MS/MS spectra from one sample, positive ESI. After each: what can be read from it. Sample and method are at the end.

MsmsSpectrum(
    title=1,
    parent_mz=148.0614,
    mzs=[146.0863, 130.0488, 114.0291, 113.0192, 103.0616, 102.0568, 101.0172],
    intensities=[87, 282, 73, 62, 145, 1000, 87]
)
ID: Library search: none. No confident formula. Losses from the precursor: CH2O2 to 102.0568. Eluted at 67 s.

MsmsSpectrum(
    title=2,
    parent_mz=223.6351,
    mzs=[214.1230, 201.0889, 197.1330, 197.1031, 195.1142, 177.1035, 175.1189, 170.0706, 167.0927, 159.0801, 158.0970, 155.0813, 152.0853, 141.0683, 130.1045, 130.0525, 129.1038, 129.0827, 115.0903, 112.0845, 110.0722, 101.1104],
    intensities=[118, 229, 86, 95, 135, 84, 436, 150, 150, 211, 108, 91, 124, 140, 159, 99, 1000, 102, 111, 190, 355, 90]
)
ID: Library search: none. No confident formula. Eluted at 62 s.

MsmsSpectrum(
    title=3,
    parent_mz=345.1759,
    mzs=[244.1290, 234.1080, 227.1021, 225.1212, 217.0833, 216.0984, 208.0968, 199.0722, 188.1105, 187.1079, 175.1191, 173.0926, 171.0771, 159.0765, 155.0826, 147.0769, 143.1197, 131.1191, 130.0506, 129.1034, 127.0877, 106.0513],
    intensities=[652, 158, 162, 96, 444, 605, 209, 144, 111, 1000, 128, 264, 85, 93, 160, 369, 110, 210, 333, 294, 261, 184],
    assignment=["C10H18N3O4+", "C8H16N3O5+", "C10H15N2O4+", "C11H17N2O3+", "C11H11N3O2+•", "", "C11H14NO3+", "C11H9N3O+•", "", "C8H15N2O3+", "C6H15N4O2+", "", "", "C6H11N2O3+", "", "C5H11N2O3+", "", "", "", "", "", "C6H6N2+•"]
)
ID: Likely formula C14H24N4O6 ([M+H]+, ion C14H25N4O6+). Eluted at 76 s.

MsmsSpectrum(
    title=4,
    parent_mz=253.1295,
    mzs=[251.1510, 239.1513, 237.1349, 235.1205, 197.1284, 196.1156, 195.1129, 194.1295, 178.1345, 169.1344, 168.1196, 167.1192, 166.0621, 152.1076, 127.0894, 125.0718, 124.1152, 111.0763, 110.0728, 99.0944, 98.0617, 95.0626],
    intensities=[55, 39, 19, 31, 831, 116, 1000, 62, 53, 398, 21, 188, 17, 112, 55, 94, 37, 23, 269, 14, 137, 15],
    assignment=["", "", "", "", "C10H17N2O2+", "", "C10H15N2O2+", "", "", "", "", "", "", "", "", "", "", "", "", "", "", ""]
)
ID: Best ion formula, uncertain: C11H17N4O3+. This spectrum alone may not be enough to confirm it. Eluted at 103 s.
Possible structures for C11H16N4O3 [M+H]+ (probability): Histidylproline, NC(Cc1c[nH]cn1)C(=O)N1CCCC1C(=O)O (9%); Pro-His, O=C(O)C(Cc1cnc[nH]1)NC(=O)C1CCCN1 (3%); other (88%)

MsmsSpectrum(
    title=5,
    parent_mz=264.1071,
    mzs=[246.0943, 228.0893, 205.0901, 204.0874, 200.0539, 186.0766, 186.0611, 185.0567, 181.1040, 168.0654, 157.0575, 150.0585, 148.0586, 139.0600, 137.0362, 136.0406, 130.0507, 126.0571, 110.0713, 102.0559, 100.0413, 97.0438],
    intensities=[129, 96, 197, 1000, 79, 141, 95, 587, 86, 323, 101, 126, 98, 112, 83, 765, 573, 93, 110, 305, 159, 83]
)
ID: Composition C10H18NO7+; not identified further. A better scan would help confirm this. Eluted at 86 s.

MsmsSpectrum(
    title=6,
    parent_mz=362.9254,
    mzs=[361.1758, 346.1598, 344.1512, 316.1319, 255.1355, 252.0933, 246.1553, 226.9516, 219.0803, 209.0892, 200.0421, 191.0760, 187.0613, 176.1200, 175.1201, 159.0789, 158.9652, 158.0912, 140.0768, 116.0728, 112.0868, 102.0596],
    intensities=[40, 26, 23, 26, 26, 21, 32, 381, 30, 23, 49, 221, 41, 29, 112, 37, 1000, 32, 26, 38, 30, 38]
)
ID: Probably not a sample metabolite as such: salt cluster ion, C5HO6F6Na4+. Eluted at 56 s.

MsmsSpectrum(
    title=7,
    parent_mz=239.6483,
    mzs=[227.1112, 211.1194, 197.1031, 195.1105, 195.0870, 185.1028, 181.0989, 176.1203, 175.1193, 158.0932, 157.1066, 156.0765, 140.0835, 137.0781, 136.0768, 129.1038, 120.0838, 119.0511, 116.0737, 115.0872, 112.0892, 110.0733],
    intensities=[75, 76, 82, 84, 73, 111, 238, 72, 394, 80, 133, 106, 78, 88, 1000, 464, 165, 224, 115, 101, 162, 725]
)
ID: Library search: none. No confident formula. Eluted at 96 s.

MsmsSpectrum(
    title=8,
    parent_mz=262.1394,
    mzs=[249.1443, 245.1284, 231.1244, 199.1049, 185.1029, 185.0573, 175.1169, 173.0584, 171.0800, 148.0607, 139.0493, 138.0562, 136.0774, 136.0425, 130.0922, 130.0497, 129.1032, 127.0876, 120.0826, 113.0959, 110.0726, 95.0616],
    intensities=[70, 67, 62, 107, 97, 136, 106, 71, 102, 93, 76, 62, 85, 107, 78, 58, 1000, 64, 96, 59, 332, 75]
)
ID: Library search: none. No confident formula. By mass alone: 130.0497 C5H8NO3+. Eluted at 72 s.

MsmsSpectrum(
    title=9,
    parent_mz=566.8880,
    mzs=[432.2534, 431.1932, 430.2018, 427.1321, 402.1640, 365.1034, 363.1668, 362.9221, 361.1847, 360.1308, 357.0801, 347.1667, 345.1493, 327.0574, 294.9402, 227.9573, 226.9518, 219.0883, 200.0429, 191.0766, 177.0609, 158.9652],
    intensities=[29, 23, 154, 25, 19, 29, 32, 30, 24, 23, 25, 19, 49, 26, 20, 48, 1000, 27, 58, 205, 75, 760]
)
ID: Likely inorganic or metal-containing ion. A better scan would help confirm this. Eluted at 57 s.

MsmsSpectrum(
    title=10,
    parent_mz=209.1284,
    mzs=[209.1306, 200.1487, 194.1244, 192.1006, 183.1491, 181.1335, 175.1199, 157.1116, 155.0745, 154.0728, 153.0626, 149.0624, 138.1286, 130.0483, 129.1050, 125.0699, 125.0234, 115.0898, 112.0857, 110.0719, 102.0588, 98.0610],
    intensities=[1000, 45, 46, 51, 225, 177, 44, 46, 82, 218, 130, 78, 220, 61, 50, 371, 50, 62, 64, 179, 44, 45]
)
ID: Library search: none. No confident formula. Losses from the precursor: NH3 to 192.1006, CO to 181.1335. Eluted at 93 s.

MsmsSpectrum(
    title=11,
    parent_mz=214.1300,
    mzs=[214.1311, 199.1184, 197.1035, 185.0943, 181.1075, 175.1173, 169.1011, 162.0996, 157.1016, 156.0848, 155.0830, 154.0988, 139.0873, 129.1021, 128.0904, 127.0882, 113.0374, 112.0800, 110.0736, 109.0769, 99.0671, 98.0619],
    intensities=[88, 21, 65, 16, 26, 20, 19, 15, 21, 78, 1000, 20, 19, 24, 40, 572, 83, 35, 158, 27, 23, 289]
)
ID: Best ion formula, uncertain: C8H16N5O2+. This spectrum alone may not be enough to confirm it. Eluted at 59 s.

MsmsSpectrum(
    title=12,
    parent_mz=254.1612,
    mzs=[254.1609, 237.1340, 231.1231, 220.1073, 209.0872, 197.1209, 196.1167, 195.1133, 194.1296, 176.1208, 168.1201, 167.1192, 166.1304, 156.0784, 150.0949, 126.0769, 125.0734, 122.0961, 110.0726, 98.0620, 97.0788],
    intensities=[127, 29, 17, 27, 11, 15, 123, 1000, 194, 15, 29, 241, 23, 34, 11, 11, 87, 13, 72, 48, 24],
    assignment=["C11H20N5O2+ (precursor)", "", "", "", "", "", "", "C10H15N2O2+", "", "", "", "", "", "", "", "", "", "", "", "", ""]
)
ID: Tentatively Verpacamide A, NC(N)=NCCCC1NC(=O)C2CCCN2C1=O or a related isomer (C11H19N5O2, [M+H]+). A better scan would help confirm this. Eluted at 79 s.
Possible structures for C11H19N5O2 [M+H]+ (probability): Verpacamide A, NC(N)=NCCCC1NC(=O)C2CCCN2C1=O (61%); other (39%)

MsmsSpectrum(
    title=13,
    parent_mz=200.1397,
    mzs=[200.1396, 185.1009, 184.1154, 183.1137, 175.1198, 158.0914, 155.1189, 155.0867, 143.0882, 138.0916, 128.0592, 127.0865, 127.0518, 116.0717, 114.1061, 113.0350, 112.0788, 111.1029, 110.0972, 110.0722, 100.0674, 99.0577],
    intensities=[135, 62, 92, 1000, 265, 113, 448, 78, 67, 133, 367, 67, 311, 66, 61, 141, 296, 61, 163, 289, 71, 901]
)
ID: Best ion formula, uncertain: C9H18N3O2+. This spectrum alone may not be enough to confirm it. Eluted at 60 s.

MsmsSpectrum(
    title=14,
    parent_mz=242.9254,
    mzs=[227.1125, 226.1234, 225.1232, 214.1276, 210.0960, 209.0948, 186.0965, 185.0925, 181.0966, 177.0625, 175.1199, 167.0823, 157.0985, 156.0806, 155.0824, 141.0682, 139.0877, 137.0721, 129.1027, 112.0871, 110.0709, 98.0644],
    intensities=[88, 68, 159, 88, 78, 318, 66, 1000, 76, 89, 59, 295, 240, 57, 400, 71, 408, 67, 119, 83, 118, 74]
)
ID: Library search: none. No confident formula. Eluted at 57 s.

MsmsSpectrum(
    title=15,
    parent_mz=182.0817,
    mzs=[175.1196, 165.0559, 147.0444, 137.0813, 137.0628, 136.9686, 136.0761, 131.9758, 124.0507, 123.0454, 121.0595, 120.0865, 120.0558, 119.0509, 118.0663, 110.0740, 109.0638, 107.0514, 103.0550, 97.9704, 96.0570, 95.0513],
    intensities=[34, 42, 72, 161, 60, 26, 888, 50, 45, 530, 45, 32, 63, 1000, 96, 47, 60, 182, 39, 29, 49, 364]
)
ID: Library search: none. No confident formula. Losses from the precursor: CH2O2 to 136.0761. By mass alone: 136.0761 C8H10NO+. Commonly read as 136.0761 (tyrosine immonium), though other structures fit. Eluted at 85 s.

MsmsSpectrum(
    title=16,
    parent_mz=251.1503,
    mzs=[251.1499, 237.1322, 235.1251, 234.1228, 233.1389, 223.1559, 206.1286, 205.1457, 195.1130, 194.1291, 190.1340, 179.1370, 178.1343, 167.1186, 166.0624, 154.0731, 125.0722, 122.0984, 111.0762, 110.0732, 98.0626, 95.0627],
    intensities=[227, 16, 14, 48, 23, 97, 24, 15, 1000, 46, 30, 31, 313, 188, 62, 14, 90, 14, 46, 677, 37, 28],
    assignment=["C12H19N4O2+ (precursor)", "", "", "C12H16N3O2+", "", "C11H19N4O+", "", "", "C10H15N2O2+", "C10H16N3O+", "", "", "", "", "", "", "", "", "", "", "", ""]
)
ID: Likely formula C12H18N4O2 ([M+H]+, ion C12H19N4O2+). Class: Carboxylic acids and derivatives. Eluted at 100 s.
Possible structures for C12H18N4O2 [M+H]+ (probability): Cyclo(histidyl-leucyl), CC(C)CC1NC(=O)C(Cc2cnc[nH]2)NC1=O (37%); other (63%)

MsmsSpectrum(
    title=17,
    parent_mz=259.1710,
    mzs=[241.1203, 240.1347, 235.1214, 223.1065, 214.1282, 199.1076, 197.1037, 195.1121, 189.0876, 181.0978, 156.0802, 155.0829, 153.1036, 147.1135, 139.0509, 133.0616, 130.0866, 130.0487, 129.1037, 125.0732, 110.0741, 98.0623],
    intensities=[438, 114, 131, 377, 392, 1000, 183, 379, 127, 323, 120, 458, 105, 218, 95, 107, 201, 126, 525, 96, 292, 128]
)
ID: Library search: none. No confident formula. Eluted at 59 s.

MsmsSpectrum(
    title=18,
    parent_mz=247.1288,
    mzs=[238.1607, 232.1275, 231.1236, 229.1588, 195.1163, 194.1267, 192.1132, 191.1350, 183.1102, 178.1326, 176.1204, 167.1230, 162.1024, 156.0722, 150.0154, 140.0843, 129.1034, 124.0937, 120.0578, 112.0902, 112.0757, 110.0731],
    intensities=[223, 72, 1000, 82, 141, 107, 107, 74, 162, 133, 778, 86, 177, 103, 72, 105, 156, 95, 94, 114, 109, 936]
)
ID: Best ion formula, uncertain: C10H19N2O5+. A better scan would help confirm this. Much of the strong signal is not assigned to this ion. Eluted at 86 s.

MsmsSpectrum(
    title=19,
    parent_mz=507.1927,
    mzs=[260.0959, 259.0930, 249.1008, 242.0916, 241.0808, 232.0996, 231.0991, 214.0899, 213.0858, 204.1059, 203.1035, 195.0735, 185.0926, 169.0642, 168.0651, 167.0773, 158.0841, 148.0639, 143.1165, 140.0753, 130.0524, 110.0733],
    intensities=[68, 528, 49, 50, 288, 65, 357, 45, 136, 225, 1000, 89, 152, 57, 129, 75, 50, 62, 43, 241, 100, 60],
    assignment=["", "C10H15N2O6+", "C16H13N2O+", "C13H12N3O2+", "C10H13N2O5+", "", "C12H13N3O2+•", "", "C9H13N2O4+", "", "C11H13N3O+•", "", "C8H13N2O3+", "C12H9O+", "C8H10NO3+", "", "", "", "C7H15N2O+", "", "", ""]
)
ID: Likely formula C19H30N4O12 ([M+H]+, ion C19H31N4O12+). Eluted at 83 s.
Possible structures for C19H30N4O12 [M+H]+ (probability): CC(O)C(N)C(=O)NC(CCC(=O)O)C(=O)NC(CCC(=O)O)C(=O)NC(CCC(=O)O)C(=O)O (in silico) (13%); other (87%)

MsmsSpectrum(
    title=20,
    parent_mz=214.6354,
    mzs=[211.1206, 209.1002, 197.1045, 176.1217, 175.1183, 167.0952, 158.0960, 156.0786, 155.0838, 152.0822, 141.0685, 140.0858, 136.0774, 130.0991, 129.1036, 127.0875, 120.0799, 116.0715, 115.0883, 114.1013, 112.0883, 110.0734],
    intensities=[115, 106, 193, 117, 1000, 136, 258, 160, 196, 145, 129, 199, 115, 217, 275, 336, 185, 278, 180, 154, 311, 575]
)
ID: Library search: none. No confident formula. Eluted at 95 s.

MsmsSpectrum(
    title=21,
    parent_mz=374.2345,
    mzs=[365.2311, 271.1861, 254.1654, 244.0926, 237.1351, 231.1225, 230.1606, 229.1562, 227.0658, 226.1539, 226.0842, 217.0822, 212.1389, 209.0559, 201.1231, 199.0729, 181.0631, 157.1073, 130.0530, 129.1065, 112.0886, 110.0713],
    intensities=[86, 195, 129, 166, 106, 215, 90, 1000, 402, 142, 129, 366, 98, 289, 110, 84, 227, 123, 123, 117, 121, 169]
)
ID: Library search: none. No confident formula. By mass alone: 157.1073 C6H13N4O+. Eluted at 84 s.

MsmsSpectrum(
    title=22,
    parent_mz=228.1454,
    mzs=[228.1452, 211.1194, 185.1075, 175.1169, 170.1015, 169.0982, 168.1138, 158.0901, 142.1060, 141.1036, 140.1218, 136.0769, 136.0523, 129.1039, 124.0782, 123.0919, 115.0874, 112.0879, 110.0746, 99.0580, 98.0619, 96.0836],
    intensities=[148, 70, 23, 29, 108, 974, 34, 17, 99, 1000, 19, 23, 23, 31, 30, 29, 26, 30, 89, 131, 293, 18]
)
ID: Best ion formula, uncertain: C9H18N5O2+. This spectrum alone may not be enough to confirm it. Eluted at 65 s.

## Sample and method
Source: Cutibacterium acnes
MS platform: maXis
Preparation in this study: Supernatant adsorbed on XAD16 resin (4 h shaking), eluted with methanol, freeze-dried, resuspended; UPLC C18 (Kinetex 50x2.1 mm), maXis Q-TOF, ESI positive.
This injection: setting: anaerobic culture; strain: KPA171202; material: culture supernatant XAD16 extract; method: C18 reversed phase, ESI positive, maXis Q-TOF; medium: BHI liquid medium; treatment: monoculture
Study: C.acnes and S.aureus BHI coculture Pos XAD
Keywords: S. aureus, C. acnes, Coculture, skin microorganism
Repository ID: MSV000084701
